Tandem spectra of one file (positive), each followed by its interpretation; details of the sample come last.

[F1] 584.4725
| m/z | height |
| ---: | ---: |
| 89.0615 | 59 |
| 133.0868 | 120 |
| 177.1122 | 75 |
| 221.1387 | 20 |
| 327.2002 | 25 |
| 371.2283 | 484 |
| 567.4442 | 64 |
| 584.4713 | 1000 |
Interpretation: Tentatively CCCCCCCCCCCCCCOCCOCCOCCOCCOCCOCCOCCOCCO or a related isomer (C30H62O9, [M+NH4]+). Confidence 0.51. tR 2.4 min.
Candidates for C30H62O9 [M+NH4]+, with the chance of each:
- 39% CCCCCCCCCCCCCCOCCOCCOCCOCCOCCOCCOCCOCCO
- 5% CCCCCCCCCCCCC(C)OCCOCCOCCOCCOCCOCCOCCOCCO (in silico)
- 56% none of these
Fragment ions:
- 584.4713 C30H66NO9+ precursor
- 567.4442 C30H63O9+
- 371.2283 C16H35O9+
- 327.2002 C14H31O8+
- 221.1387 C10H21O5+
- 177.1122 C8H17O4+
- 133.0868 C6H13O3+

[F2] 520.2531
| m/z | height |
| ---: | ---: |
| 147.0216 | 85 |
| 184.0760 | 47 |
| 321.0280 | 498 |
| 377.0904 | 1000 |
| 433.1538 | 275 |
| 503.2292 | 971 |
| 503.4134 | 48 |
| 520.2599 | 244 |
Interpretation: Precursor loses NH3 to 503.2292. Candidate ion formulas, none certain: C22H45NNaO7P2+ 0.14. tR 2.7 min.

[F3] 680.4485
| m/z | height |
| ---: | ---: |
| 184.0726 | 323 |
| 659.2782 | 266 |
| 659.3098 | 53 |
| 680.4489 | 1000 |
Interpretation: Probably PS 28:0, C34H66NO10P, as [M+H]+. Confidence 0.81. tR 2.7 min.
Fragment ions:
- 680.4489 C34H67NO10P+ precursor
- 184.0726 C5H15NO4P+

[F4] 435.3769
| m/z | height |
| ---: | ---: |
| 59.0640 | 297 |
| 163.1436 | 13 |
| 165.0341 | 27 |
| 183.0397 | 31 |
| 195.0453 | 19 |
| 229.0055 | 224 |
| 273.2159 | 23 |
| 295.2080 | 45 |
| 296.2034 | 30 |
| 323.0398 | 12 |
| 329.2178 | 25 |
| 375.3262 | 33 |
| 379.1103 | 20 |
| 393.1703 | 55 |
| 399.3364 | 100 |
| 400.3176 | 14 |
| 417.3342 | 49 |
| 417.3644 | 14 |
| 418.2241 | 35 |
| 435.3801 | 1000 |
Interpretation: The ion is C23H51N2O5+. This ion alone may not settle the call. tR 2.3 min.

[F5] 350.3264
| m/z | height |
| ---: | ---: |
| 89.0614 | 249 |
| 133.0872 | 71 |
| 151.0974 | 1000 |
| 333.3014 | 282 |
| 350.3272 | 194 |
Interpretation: Tentatively 2-[2-(2-tridecoxyethoxy)ethoxy]ethanol, CCCCCCCCCCCCCOCCOCCOCCO or a related isomer (C19H40O4, [M+NH4]+). Class: Organooxygen compounds. Confidence 0.51. tR 2.3 min.
Candidates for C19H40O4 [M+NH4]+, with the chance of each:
- 51% 2-[2-(2-tridecoxyethoxy)ethoxy]ethanol, CCCCCCCCCCCCCOCCOCCOCCO
- 49% none of these
Fragment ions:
- 350.3272 C19H44NO4+ precursor
- 333.3014 C19H41O4+
- 151.0974 C6H15O4+

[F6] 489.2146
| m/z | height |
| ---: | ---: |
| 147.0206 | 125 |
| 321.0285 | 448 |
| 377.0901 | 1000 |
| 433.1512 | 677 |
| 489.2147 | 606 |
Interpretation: Ion formula probably C23H39O7P2+. This ion alone may not settle the call. Confidence 0.80. tR 2.2 min.
Fragment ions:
- 489.2147 C23H39O7P2+ precursor
- 377.0901 C15H23O7P2+
- 321.0285 C11H15O7P2+
- 147.0206 C5H8O3P+

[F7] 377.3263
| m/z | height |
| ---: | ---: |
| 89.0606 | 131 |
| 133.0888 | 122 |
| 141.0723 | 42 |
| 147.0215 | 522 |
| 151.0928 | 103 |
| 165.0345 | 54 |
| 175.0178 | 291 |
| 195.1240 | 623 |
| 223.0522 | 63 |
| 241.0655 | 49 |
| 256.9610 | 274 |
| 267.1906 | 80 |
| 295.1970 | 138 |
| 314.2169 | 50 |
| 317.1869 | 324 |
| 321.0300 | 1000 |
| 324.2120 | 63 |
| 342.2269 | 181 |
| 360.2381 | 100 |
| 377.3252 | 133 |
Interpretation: Ion formula probably C21H45O5+. tR 2.3 min.

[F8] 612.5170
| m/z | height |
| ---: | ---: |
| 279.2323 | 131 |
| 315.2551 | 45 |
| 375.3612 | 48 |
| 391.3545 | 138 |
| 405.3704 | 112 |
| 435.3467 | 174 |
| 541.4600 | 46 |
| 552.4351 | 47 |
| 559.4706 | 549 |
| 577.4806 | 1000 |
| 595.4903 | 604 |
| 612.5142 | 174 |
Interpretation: C36H70NO6+; most likely C36H66O6 as [M+NH4]+. No structure assigned. Confidence 0.86. tR 2.4 min.
Fragment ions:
- 612.5142 C36H70NO6+ precursor
- 595.4903 C36H67O6+
- 577.4806 C36H65O5+
- 559.4706 C36H63O4+
- 541.4600 C36H61O3+
- 405.3704 C27H49O2+
- 375.3612 C26H47O+
- 315.2551 C18H35O4+
- 279.2323 C18H31O2+

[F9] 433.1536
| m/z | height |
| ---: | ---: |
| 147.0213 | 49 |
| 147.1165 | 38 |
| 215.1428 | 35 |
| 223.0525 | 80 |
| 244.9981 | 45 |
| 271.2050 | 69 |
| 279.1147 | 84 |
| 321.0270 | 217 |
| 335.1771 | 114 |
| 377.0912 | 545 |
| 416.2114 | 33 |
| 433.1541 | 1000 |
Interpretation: Precursor loses C4H8 to 377.0912, H3PO4 to 335.1771. Low-mass fragments fit 147.1165 C11H15+. tR 2.2 min.

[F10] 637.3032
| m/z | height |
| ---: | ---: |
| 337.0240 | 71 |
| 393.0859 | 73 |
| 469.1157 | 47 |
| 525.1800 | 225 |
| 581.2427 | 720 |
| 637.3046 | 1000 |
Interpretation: Ion formula probably C33H51O8P2+. This ion alone may not settle the call. Confidence 0.76. tR 2.7 min.
Fragment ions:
- 637.3046 C33H51O8P2+ precursor
- 581.2427 C29H43O8P2+
- 525.1800 C25H35O8P2+
- 469.1157 C21H27O8P2+
- 393.0859 C15H23O8P2+
- 337.0240 C11H15O8P2+

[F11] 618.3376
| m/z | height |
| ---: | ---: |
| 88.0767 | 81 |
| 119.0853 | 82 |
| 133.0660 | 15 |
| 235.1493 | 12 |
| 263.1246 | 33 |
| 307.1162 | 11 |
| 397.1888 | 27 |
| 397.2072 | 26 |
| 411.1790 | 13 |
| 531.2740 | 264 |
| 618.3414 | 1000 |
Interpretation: Low-mass fragments fit 119.0853 C9H11+, 88.0767 C4H10NO+. tR 2.2 min.

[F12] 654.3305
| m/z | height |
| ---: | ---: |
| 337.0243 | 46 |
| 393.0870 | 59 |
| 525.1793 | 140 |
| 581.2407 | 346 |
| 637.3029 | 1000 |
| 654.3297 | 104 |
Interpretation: [M+NH4]+ of C33H50O8P2; best candidate, uncertain: CC(C)(C)c1ccc(OP2(=O)OCC3(CO2)COP(=O)(Oc2ccc(C(C)(C)C)cc2C(C)(C)C)OC3)c(C(C)(C)C)c1. Confidence 0.63. tR 2.7 min.
Candidates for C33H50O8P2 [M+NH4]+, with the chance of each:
- 63% CC(C)(C)c1ccc(OP2(=O)OCC3(CO2)COP(=O)(Oc2ccc(C(C)(C)C)cc2C(C)(C)C)OC3)c(C(C)(C)C)c1
- 37% none of these
Fragment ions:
- 654.3297 C33H54NO8P2+ precursor
- 637.3029 C33H51O8P2+
- 581.2407 C29H43O8P2+
- 525.1793 C25H35O8P2+
- 393.0870 C15H23O8P2+

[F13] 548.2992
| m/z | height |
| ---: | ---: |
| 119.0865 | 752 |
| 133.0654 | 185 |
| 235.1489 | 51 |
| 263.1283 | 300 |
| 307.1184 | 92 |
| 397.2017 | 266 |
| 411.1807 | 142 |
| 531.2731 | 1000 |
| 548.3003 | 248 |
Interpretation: C33H42NO6+; most likely C33H38O6 as [M+NH4]+. No structure assigned. Confidence 0.90. tR 2.2 min.
Fragment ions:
- 548.3003 C33H42NO6+ precursor
- 531.2731 C33H39O6+
- 411.1807 C24H27O6+
- 397.2017 C24H29O5+
- 307.1184 C16H19O6+
- 263.1283 C15H19O4+
- 235.1489 C18H19+
- 133.0654 C9H9O+
- 119.0865 C9H11+

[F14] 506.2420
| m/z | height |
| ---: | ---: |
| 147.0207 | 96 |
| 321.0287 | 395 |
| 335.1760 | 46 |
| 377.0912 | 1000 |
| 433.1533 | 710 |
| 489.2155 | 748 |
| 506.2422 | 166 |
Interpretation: C23H42NO7P2+; most likely C23H38O7P2 as [M+NH4]+. No structure assigned. Confidence 0.81. tR 2.2 min.
Candidates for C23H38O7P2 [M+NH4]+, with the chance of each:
- 18% CC(C)(C)c1cc(C(C)(C)C)c(OP2OCC3(CO2)COP(=O)(O)OC3)c(C(C)(C)C)c1 (in silico)
- 82% none of these
Fragment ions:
- 506.2422 C23H42NO7P2+ precursor
- 489.2155 C23H39O7P2+
- 433.1533 C19H31O7P2+
- 377.0912 C15H23O7P2+
- 321.0287 C11H15O7P2+
- 147.0207 C5H8O3P+

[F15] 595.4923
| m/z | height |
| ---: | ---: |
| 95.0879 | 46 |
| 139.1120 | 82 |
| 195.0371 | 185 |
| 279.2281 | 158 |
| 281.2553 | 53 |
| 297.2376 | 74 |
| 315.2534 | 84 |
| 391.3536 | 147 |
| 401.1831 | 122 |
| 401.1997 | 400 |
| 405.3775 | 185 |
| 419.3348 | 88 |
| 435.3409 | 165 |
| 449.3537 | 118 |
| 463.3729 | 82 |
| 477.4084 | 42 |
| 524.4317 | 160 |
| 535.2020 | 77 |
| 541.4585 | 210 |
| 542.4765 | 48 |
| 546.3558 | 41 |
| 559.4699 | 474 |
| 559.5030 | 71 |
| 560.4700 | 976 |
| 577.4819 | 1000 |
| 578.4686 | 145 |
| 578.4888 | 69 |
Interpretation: Precursor loses NH3 to 578.4686, H2O to 577.4819. tR 2.5 min.

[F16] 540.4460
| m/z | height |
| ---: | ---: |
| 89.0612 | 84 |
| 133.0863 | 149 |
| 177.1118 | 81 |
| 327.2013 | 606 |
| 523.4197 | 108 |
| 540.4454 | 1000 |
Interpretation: C28H62NO8+; most likely C28H58O8 as [M+NH4]+. No structure assigned. Confidence 0.87. tR 2.5 min.
Candidates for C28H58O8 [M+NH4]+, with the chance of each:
- 26% CCCCCCCCCCCCCCOCCOCCOCCOCCOCCOCCOCCO
- 6% CCCCCCCCCCCCC(C)OCCOCCOCCOCCOCCOCCOCCO (in silico)
- 68% none of these
Fragment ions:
- 540.4454 C28H62NO8+ precursor
- 523.4197 C28H59O8+
- 327.2013 C14H31O8+

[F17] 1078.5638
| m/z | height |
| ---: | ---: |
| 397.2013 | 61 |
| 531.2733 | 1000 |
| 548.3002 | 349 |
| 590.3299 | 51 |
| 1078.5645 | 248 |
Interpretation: Ion formula probably C66H80NO12+. This ion alone may not settle the call. Much of the strong signal is not assigned to this ion. tR 2.3 min.

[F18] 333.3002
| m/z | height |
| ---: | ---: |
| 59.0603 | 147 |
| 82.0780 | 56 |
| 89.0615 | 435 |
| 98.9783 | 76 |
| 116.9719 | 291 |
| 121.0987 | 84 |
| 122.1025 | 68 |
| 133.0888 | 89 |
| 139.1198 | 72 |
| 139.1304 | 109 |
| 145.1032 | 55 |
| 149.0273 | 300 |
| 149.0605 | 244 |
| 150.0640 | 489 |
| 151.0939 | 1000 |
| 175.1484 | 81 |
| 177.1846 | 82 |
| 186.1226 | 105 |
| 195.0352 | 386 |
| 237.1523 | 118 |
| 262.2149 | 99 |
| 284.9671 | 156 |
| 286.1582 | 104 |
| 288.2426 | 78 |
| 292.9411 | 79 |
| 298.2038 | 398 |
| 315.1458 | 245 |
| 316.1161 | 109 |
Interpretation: Ion formula probably C19H41O4+. This scan alone may not settle the call. Much of the strong signal is not assigned to this ion. tR 2.4 min.

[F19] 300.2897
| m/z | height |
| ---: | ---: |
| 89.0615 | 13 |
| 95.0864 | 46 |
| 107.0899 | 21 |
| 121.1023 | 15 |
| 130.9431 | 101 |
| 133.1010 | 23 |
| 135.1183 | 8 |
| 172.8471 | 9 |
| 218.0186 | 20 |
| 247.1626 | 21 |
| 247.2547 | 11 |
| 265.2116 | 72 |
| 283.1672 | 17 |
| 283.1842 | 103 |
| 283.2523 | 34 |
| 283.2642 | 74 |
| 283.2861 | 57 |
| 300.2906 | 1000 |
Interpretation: C18H38NO2+; most likely C18H37NO2 as [M+H]+. No structure assigned. tR 2.5 min.

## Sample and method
Species: Homo sapiens
Sample metadata: method: positive mode; time: 3 months; clinical group: stopped therapy within 6 months due to arthralgia; treatment: aromatase inhibitor therapy; material: serum
Title: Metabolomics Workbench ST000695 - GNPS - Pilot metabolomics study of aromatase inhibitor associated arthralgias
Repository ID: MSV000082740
